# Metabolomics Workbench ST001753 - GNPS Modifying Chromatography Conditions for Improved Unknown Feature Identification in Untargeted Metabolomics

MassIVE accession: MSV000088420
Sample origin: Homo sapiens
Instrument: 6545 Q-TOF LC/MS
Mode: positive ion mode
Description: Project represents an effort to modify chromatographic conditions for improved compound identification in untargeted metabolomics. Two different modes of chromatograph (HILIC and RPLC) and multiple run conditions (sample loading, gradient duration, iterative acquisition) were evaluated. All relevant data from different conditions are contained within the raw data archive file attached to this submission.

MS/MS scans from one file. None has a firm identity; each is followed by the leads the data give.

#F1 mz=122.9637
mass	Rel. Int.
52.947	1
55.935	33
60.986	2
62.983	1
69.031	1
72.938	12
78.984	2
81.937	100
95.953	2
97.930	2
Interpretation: Reads as inorganic or metal-containing ion.

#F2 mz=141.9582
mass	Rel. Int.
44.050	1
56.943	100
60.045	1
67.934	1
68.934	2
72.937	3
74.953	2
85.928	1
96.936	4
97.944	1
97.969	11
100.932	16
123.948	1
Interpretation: Reads as inorganic or metal-containing ion.

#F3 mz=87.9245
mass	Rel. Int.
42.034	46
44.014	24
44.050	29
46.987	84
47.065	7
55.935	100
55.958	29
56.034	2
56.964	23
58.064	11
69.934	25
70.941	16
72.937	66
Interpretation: Reads as inorganic or metal-containing ion.

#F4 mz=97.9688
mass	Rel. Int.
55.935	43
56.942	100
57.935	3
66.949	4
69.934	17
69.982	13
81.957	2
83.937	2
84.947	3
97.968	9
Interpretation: Reads as inorganic or metal-containing ion.

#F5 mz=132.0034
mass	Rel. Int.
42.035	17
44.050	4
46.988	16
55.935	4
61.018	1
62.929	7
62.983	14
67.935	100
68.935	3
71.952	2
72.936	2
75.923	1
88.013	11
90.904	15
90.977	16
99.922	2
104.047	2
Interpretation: Reads as inorganic or metal-containing ion.

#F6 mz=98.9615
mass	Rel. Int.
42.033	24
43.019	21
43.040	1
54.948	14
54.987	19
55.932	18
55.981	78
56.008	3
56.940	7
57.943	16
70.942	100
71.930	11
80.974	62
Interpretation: Reads as inorganic or metal-containing ion.

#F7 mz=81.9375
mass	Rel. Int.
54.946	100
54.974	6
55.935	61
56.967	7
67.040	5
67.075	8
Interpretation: Reads as inorganic or metal-containing ion.

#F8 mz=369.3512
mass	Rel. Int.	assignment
57.070	11	C4H9+
71.085	4	C5H11+
81.070	54	C6H9+
83.085	17	C6H11+
85.102	14
93.069	15	C7H9+
95.084	19	C7H11+
97.100	22	C7H13+
107.084	18
109.101	39	C8H13+
111.118	7
119.087	17
121.100	10	C9H13+
123.117	40	C9H15+
133.100	22	C10H13+
135.116	22	C10H15+
147.116	68	C11H15+
149.132	17	C11H17+
161.133	31	C12H17+
163.150	15
173.136	10
177.163	14	C13H21+
179.964	4
187.145	3
189.166	10
203.176	27
215.174	10
217.194	12	C16H25+
219.209	7
229.195	14	C17H25+
233.229	18
243.208	17
257.225	8	C19H29+
287.247	3
287.276	4
369.352	100	C27H45+ precursor
Interpretation: [M+H-2H2O]+ of C27H48O2; a weak lead is 5-beta-cholestan-3-beta,6-beta-diol, CC(C)CCCC(C)C1CCC2C3CC(O)C4CC(O)CCC4(C)C3CCC12C or something close to it. Likely class: Steroids and steroid derivatives.
Ranked candidates: Cholesterol, CC(C)CCCC(C)C1CCC2C3CC=C4CC(O)CCC4(C)C3CCC12C as [M+H-H2O]+, p=0.30; 5-beta-cholestan-3-beta,6-beta-diol, CC(C)CCCC(C)C1CCC2C3CC(O)C4CC(O)CCC4(C)C3CCC12C as [M+H-2H2O]+, p=0.05; not listed, p=0.65

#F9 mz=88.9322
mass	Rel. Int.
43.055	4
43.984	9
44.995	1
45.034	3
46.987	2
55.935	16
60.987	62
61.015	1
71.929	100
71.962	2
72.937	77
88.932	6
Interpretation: Reads as inorganic or metal-containing ion.

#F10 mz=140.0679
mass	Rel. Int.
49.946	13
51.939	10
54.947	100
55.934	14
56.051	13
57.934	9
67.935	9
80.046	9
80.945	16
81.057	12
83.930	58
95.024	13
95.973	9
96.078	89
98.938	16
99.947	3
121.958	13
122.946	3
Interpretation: Mass differences fit CO2 to 96.078. Fragments with one fitting formula: 95.024 C4H3N2O+. No confident formula. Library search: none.

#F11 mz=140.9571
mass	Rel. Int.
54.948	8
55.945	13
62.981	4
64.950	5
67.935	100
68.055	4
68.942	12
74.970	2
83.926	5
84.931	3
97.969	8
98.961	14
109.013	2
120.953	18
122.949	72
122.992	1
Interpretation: Reads as inorganic or metal-containing ion.

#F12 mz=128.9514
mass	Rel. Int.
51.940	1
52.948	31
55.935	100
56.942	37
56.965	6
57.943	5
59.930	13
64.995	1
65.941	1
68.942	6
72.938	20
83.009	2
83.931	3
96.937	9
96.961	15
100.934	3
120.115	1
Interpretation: Reads as inorganic or metal-containing ion.

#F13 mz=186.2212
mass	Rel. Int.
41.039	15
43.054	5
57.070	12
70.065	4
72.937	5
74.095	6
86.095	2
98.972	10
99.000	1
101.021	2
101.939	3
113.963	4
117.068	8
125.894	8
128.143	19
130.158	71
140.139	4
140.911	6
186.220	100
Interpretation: The ion is C12H28N+.

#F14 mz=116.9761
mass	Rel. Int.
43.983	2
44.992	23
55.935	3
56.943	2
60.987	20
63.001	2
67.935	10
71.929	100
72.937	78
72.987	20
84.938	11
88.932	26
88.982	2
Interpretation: Reads as inorganic or metal-containing ion.

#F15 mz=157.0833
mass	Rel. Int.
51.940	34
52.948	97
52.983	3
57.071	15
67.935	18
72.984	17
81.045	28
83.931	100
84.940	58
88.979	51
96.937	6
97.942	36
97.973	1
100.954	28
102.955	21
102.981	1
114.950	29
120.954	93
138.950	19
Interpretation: Reads as inorganic or metal-containing ion.
